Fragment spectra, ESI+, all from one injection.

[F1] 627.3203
126.0905 130 C7H12NO+
150.0901 580 C9H12NO+
166.0673 205 C9H12NS+
168.0477 117
168.1013 143 C9H14NO2+
202.0827 140
210.0571 467 C10H12NO2S+
233.1631 134 C14H21N2O+
275.1752 999
276.1779 194
291.1548 154 C12H23N2O6+
293.1855 251
327.1312 328
331.1623 87
335.1414 615
336.1435 131
624.0372 235
627.3196 117 C33H47N4O6S+ (precursor)
Result: Likely formula C33H46N4O6S ([M+H]+, ion C33H47N4O6S+). Estimated probability 0.76. RT = 4.8 min

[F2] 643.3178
150.0906 118 C9H12NO+
180.1007 999 C10H14NO2+
181.1050 113
257.1623 211 C16H21N2O+
275.1742 229 C16H23N2O2+
303.1703 410
327.1716 547
328.1713 143
329.1858 418
335.1396 150
351.2309 96
375.1376 450
429.1651 134
472.2443 596
473.2461 134
500.2218 728
501.2238 297
643.3121 208 C33H47N4O7S+ (precursor)
Result: Best ion formula, uncertain: C33H47N4O7S+. This scan alone may not settle the call. Estimated probability 0.77. RT = 4.7 min

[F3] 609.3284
124.0752 56 C7H10NO+
164.0690 37
180.1010 999 C10H14NO2+
181.1047 111
182.0789 24
287.1408 23
301.1573 103 C22H21O+
302.1596 22
303.1692 455 C17H23N2O3+
304.1718 93
317.1492 23
319.1644 40 C17H23N2O4+
359.1976 27
482.2267 22
484.2743 62 C27H38N3O5+
485.2780 21
486.2577 24
Result: Likely formula C33H44N4O7 ([M+H]+, ion C33H45N4O7+). Estimated probability 0.85. RT = 4.4 min.
Candidates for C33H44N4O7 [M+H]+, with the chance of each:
CCC1=C(C)C(Cc2[nH]c(Cc3[nH]c(CC4NC(=O)C(C)=C4CCO)c(C)c3CCC(=O)O)c(CCC(=O)O)c2C)NC1=O, p=0.30
CC=C1C(=O)NC(Cc2[nH]c(Cc3[nH]c(=CC4NC(=O)C(C)C4CC)c(=CO)c3CCC(=O)O)c(CCC(=O)O)c2C)C1C, p=0.04
CCC1C(=O)NC(Cc2[nH]c(Cc3[nH]c(C=C4NC(=O)C(C)C4CC)c(C)c3CCC(=O)O)c(CCC(=O)O)c2C)C1=CO, p=0.04
not listed, p=0.62

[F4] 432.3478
84.0792 21
107.0844 24
112.0750 99 C6H10NO+
119.0850 26
133.1020 24
140.1068 37
146.0271 20
161.1325 46 C12H17+
162.1263 50 C11H16N+
163.1143 35
180.1002 60 C10H14NO2+
255.2092 23
273.2211 30
396.3278 42
414.3356 999 C27H44NO2+
415.3398 363
416.3409 68
432.3483 339 C27H46NO3+ (precursor)
Result: [M+H]+ of C27H45NO3; a weak lead is CC1CNC2C(C)C3C(CC4C5CCC6CC(O)CCC6(C)C5CCC43C)OC2(O)C1 or something close to it. Likely class: Steroids and steroid derivatives. Estimated probability 0.51. RT = 4.5 min.
Candidates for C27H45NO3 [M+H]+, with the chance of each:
CC1CNC2C(C)C3C(CC4C5CCC6CC(O)CCC6(C)C5CCC43C)OC2(O)C1, p=0.35
CC1CNC2(CC1O)OC1CC3C4CCC5CC(O)CCC5(C)C4CCC3(C)C1C2C, p=0.06
Peimine, CC1CCC2N(C1)CC1C3CC4C(CC(O)C5CC(O)CCC54C)C3CCC1C2(C)O, p=0.03
not listed, p=0.56

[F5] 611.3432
124.0745 31
136.1106 20
180.1013 999 C10H14NO2+
181.1042 135
287.1400 27
303.1695 124 C17H23N2O3+
304.1714 30
305.1496 24
305.1840 45 C17H25N2O3+
484.2461 26
Result: Best ion formula, uncertain: C33H47N4O7+. Estimated probability 0.88. RT = 4.5 min

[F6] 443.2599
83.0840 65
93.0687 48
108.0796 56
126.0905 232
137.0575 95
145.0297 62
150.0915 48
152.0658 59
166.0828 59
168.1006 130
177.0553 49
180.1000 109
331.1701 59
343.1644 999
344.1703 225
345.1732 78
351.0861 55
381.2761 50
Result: Small ions: 108.0796 C7H10N+, 83.0840 C6H11+. RT = 4.7 min

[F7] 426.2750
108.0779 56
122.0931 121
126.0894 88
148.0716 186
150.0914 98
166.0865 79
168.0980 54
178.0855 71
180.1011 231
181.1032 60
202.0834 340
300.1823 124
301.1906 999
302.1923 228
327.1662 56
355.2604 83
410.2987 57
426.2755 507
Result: Small ions: 166.0865 C9H12NO2+, 150.0914 C9H12NO+. RT = 4.4 min

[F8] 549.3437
299.1750 555 C18H23N2O2+
300.1823 999 C18H24N2O2+•
301.1874 277
302.1931 31
424.2589 172
425.2665 219 C27H37O4+
426.2711 108
427.2802 23
549.3439 356 C32H45N4O4+ (precursor)
Result: Likely formula C32H44N4O4 ([M+H]+, ion C32H45N4O4+). This scan alone may not settle the call. Estimated probability 0.89. RT = 4.5 min

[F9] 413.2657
91.0518 20
107.0849 24 C8H11+
109.1019 22
119.0804 16
121.1001 31 C9H13+
133.0992 43 C10H13+
135.1192 20
143.0883 21
147.1167 56 C11H15+
159.1161 33 C12H15+
161.1316 17 C12H17+
173.1320 22 C13H17+
211.1464 22 C16H19+
213.1629 27 C16H21+
215.1774 24 C16H23+
357.2787 27
411.2663 58
413.2637 999 C24H38NaO4+ (precursor)
Result: Best ion formula, uncertain: C24H38NaO4+. Estimated probability 0.56. RT = 5.4 min.
Candidates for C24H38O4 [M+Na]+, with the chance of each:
Apocholic acid, CC(CCC(=O)O)C1CCC2=C3CCC4CC(O)CCC4(C)C3CC(O)C21C, p=0.32
not listed, p=0.68

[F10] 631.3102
126.0906 161 C7H12NO+
148.0722 185 C7H11NNaO+
150.0900 499 C9H12NO+
166.0670 180
168.0458 182
180.0991 236 C8H15NNaO2+
202.0843 348 C12H12NO2+
210.0578 276
275.1755 999
276.1793 719 C13H26NO5+
293.1850 244
294.1855 165 C20H24NO+
327.1315 987
328.1382 241
331.1621 419
335.1414 433 C25H19O+
336.1457 542
337.1386 191
Result: Likely formula C33H44N4O7 ([M+Na]+, ion C33H44N4NaO7+). Likely class: Tetrapyrroles and derivatives. Another ion of the same compound would help confirm this. Estimated probability 0.83. RT = 4.8 min

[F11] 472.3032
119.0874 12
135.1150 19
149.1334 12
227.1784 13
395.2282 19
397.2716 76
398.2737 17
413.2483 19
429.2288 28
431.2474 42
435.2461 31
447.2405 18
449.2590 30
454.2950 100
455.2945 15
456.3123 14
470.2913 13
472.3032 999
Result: Best ion formula, uncertain: C26H43NNaO5+. RT = 5.3 min

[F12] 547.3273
69.0328 24
113.0583 21
156.0104 79
255.1484 402 C16H19N2O+
256.1524 72
362.2229 29
392.2005 44
422.2432 999
423.2464 319
424.2496 45
547.3264 198 C32H43N4O4+ (precursor)
Result: Likely formula C32H42N4O4 ([M+H]+, ion C32H43N4O4+). Estimated probability 0.80. RT = 5.1 min

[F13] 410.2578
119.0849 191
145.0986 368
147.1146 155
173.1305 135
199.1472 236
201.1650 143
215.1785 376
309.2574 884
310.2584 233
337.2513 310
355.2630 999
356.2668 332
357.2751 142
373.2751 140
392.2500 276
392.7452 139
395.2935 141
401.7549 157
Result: Small ions: 119.0849 C9H11+. RT = 5.6 min

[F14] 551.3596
126.0905 24
180.1007 26
300.1827 55
301.1900 530 C18H25N2O2+
302.1935 98
426.2742 999
427.2773 298
428.2811 42
551.3585 544 C32H47N4O4+ (precursor)
Result: Best ion formula, uncertain: C32H47N4O4+. Estimated probability 0.50. RT = 4.6 min

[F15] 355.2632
95.0852 211 C7H11+
107.0847 272 C8H11+
109.1003 208 C8H13+
119.0850 217 C9H11+
135.1155 179 C10H15+
145.1002 999 C11H13+
147.1164 203 C11H15+
149.1302 419
157.1003 181 C12H13+
159.1139 286
161.1346 191
199.1474 309 C15H19+
201.1638 187 C15H21+
213.1640 250 C16H21+
215.1787 189 C16H23+
309.2571 824 C23H33+
310.2618 177
355.2637 275 C24H35O2+ (precursor)
Result: Tentatively 12-Ketolithocholic acid, CC(CCC(=O)O)C1CCC2C3CCC4CC(O)CCC4(C)C3CC(=O)C12C (C24H38O4, [M+H-2H2O]+). Estimated probability 0.68. RT = 5.6 min.
Candidates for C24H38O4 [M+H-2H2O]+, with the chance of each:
12-Ketolithocholic acid, CC(CCC(=O)O)C1CCC2C3CCC4CC(O)CCC4(C)C3CC(=O)C12C, p=0.68
not listed, p=0.32

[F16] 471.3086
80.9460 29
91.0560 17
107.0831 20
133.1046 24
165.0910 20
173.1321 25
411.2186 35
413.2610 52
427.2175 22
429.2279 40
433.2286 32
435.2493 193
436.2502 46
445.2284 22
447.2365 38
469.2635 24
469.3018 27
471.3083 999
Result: Ion formula C27H44NaO5+; adduct and structure open. Another ion of the same compound would help confirm this. RT = 5.7 min

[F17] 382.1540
85.0278 25
108.0792 34
123.0791 25
134.0474 27
145.1020 31
166.0841 36
168.1000 41 C9H14NO2+
182.0483 999
183.0510 76
184.0450 49 C5H6N5O3+
194.0490 344 C7H8N5S+
195.0521 46
229.1360 24
233.1561 27
250.1110 844 C11H16N5S+ (*n1cnc2c(NCC=C(C)C)nc(SC)nc21)
251.1135 101
382.1548 54 C16H24N5O4S+ (precursor)
Result: [M+H]+ of C16H23N5O4S, probably CSc1nc(NCC=C(C)C)c2ncn(C3OC(CO)C(O)C3O)c2n1. Estimated probability 0.74. RT = 4.5 min.
Candidates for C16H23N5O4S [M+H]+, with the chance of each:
CSc1nc(NCC=C(C)C)c2ncn(C3OC(CO)C(O)C3O)c2n1, p=0.74
not listed, p=0.26

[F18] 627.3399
126.0903 117 C7H12NO+
150.0894 128 C9H12NO+
166.0848 203 C9H12NO2+
168.1013 220 C9H14NO2+
180.1012 228 C10H14NO2+
275.1770 112 C21H23+
291.1707 392
293.1842 107 C16H25N2O3+
303.1701 999
304.1722 148
329.1464 296 C18H21N2O4+
377.1686 379 C19H25N2O6+
424.2591 202
466.2342 123
484.2401 128 C26H34N3O6+
502.2530 250
593.3348 199
624.0330 444
Result: Best ion formula, uncertain: C33H47N4O8+. Another ion of the same compound would help confirm this. Estimated probability 0.76. RT = 4.4 min

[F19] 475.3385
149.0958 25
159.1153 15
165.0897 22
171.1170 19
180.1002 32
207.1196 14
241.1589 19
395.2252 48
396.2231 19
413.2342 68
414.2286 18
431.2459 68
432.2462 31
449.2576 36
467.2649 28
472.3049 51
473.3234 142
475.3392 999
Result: Ion formula C27H48NaO5+; adduct and structure open. Another ion of the same compound would help confirm this. RT = 5.3 min

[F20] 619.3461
148.0721 129 C7H11NNaO+
180.1015 56 C10H14NO2+
202.0831 568 C10H13NNaO2+
203.0872 82
315.1675 999
316.1709 192
327.1668 299
328.1702 56
331.9541 53
393.9699 82
413.9767 51
415.9724 56
455.9910 79
475.9943 91
477.9890 140
540.0061 410
558.0184 138
619.3453 199 C33H48N4NaO6+ (precursor)
Result: [M+Na]+ of C33H48N4O6, probably Stercobilinogen, CCC1C(=O)NC(Cc2[nH]c(Cc3[nH]c(CC4NC(=O)C(C)C4CC)c(C)c3CCC(=O)O)c(CCC(=O)O)c2C)C1C. Estimated probability 0.71. RT = 5.3 min.
Candidates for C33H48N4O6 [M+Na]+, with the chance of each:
Stercobilinogen, CCC1C(=O)NC(Cc2[nH]c(Cc3[nH]c(CC4NC(=O)C(C)C4CC)c(C)c3CCC(=O)O)c(CCC(=O)O)c2C)C1C, p=0.71
not listed, p=0.29

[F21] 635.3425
126.0906 20
148.0716 72
180.1000 62 C10H14NO2+
202.0831 279 C10H13NNaO2+
203.0862 43
204.0627 104
206.0784 92
327.1672 175
328.1704 40
329.1468 120
330.1498 28
331.1624 999
332.1672 201
633.3216 24
635.3402 157 C33H48N4NaO7+ (precursor)
Result: Likely formula C33H48N4O7 ([M+Na]+, ion C33H48N4NaO7+). Another ion of the same compound would help confirm this. Estimated probability 0.81. RT = 4.5 min

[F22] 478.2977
120.0793 36
126.0909 42 C7H12NO+
150.0917 40
166.0864 33
168.1003 89 C9H14NO2+
180.1015 115 C10H14NO2+
181.1015 35
184.0712 37
206.0795 40
380.3299 999 C27H42N+
381.3351 289
382.3454 54 C27H44N+
398.3398 254 C27H44NO+
399.3433 121
458.3628 142
476.3044 37
476.3762 34
478.2958 257 C27H44NO4S+ (precursor)
Result: Best ion formula, uncertain: C27H44NO4S+. Estimated probability 0.52. RT = 4.4 min

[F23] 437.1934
107.0849 28 C8H11+
109.0994 24 C8H13+
133.1005 39 C10H13+
145.0987 44
147.1162 22 C11H15+
148.1178 22
157.1021 24
159.1155 31 C12H15+
161.1322 47 C12H17+
203.1420 24 C14H19O+
213.1631 25 C16H21+
241.1939 45 C18H25+
255.2143 31
281.2261 24 C21H29+
381.3127 43
399.3233 106
435.2480 50
437.1934 999 C24H30NaO6+ (precursor)
Result: Best ion formula, uncertain: C24H30NaO6+. This scan alone may not settle the call. Estimated probability 0.89. RT = 5.7 min

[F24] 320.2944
80.0477 373 C5H6N+
81.0721 51
102.0912 41 C5H12NO+
138.0886 42
320.2941 999 C21H38NO+ (precursor)
Result: Likely formula C21H38NO ([M]+, ion C21H38NO+). Likely class: Pyridines and derivatives. This scan alone may not settle the call. Estimated probability 0.79. RT = 5.2 min.
Candidates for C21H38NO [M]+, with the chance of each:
16-pyridin-1-ium-1-ylhexadecan-1-ol, OCCCCCCCCCCCCCCCC[n+]1ccccc1, p=0.15
not listed, p=0.85

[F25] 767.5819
215.1791 39
247.1694 34
261.1841 32
309.2571 551 C23H33+
310.2604 166
327.2665 33
337.2522 217 C24H33O+
338.2545 55
339.2670 95 C24H35O+
355.2625 851 C24H35O2+
356.2663 265
357.2779 725 C24H37O2+
358.2820 214
373.2728 999 C24H37O3+
374.2760 252
375.2827 71
391.2839 483 C24H39O4+
392.2864 122
Result: [M+H]+ of C48H78O7; a weak lead is CC(CCC(=O)OC1CCC2(C)C(C1)CC(O)C1C2CCC2(C)C(C(C)CCC(=O)O)CCC12)C1CCC2C3C(O)CC4CC(O)CCC4(C)C3CCC12C or something close to it. Estimated probability 0.52. RT = 5.6 min.
Candidates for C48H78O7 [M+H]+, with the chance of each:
CC(CCC(=O)OC1CCC2(C)C(CCC3C2CC(O)C2(C)C(C(C)CCC(=O)O)CCC32)C1)C1CCC2C3CCC4CC(O)CCC4(C)C3CC(O)C12C, p=0.10
CC(CCC(=O)OC1CCC2(C)C(C1)CC(O)C1C2CCC2(C)C(C(C)CCC(=O)O)CCC12)C1CCC2C3C(O)CC4CC(O)CCC4(C)C3CCC12C, p=0.10
CC(CCC(=O)O)C1CCC2C3C(O)CC4CC(OC(=O)CCC(C)C5CCC6C7CCC8CC(O)CCC8(C)C7CC(O)C56C)CCC4(C)C3CCC12C, p=0.04
CC(CCC(=O)OC1CCC2(C)C(CCC3C2CC(O)C2(C)C(C(C)CCC(=O)O)CCC32)C1)C1CCC2C3C(O)CC4CC(O)CCC4(C)C3CCC12C, p=0.03
not listed, p=0.73

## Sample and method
Organism or sample type: Homo sapiens
Instrument: maXis
Preparation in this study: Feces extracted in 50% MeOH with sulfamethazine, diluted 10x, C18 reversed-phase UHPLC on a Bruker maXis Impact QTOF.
Sample: treatment: no buffer; method: C18 RP-UHPLC, Bruker maXis Impact; extract: 50% methanol; clinical group: HIV infection with opioid and methamphetamine addiction; material: feces
Title: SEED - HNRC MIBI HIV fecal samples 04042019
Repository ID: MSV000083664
